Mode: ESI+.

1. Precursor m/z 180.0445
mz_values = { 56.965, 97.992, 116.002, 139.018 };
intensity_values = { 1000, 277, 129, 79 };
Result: Likely calcium adduct ion: CaC6H10N3O+. Estimated probability 0.90. RT = 7.0 min

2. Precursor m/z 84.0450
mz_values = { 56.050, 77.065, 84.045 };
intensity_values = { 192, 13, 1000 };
ion = ["C3H6N+ (CO lost)", "", "precursor"]
Result: Likely formula C4H5NO ([M+H]+, ion C4H6NO+). Estimated probability 0.87. RT = 7.0 min

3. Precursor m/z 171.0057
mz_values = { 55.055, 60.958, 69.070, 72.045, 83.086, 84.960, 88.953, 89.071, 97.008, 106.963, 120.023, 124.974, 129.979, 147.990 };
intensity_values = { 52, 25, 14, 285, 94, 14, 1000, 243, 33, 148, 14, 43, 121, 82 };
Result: The ion is C8H4NaO3+. Another ion of the same compound would help confirm this. Much of the strong signal is not assigned to this ion. RT = 7.0 min

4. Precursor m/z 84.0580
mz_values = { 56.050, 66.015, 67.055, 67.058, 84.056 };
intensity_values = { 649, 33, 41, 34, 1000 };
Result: Likely formula C3H5N3 ([M+H]+, ion C3H6N3+). RT = 7.0 min

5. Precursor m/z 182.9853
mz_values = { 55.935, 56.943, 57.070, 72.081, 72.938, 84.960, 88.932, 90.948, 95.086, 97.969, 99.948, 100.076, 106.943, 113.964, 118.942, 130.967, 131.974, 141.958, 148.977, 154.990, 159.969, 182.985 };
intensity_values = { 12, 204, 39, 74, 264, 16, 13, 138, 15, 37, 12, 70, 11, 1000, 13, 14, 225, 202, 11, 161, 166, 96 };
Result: Likely inorganic or metal-containing ion. Estimated probability 0.80. RT = 7.0 min

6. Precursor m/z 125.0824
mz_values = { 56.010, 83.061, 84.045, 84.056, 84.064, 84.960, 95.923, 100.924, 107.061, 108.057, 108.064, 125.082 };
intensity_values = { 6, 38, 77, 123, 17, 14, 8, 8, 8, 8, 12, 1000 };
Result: Low-mass fragments fit 84.045 C4H6NO+, 83.061 C4H7N2+. Commonly read as 84.045 (glutamate or glutamine fragment), though other structures fit. No formula scored well. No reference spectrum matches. RT = 7.0 min

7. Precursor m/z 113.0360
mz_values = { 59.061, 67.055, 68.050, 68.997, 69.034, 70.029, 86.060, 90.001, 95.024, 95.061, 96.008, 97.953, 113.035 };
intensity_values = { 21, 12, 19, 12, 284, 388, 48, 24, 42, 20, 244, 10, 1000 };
ion = ["", "", "", "", "", "C3H4NO+ (HNCO lost)", "", "", "C4H3N2O+ (H2O lost)", "", "C4H2NO2+ (NH3 lost)", "", "precursor"]
Result: Tentatively Uracil, O=c1cc[nH]c(=O)[nH]1 (C4H4N2O2, [M+H]+). Estimated probability 0.52. RT = 7.0 min.
Structure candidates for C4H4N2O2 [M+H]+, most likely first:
  Uracil, O=c1cc[nH]c(=O)[nH]1, p=52%
  something else, p=48%

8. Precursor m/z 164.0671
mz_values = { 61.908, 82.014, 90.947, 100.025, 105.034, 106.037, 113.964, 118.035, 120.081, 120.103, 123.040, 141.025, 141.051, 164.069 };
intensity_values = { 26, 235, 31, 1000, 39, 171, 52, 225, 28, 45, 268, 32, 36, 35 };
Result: Likely magnesium adduct ion: MgC6H10N3O+. Estimated probability 0.56. RT = 7.0 min

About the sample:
Acquired on: Q Exactive Plus
Study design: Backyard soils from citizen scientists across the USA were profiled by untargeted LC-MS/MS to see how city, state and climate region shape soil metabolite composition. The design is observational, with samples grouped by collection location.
Material: backyard soil
Setting: city: Vestavia Hills
State: AL
Method: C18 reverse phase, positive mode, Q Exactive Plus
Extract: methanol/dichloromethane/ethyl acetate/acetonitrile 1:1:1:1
Title: Universtiy of Oklahoma USA soils 2019
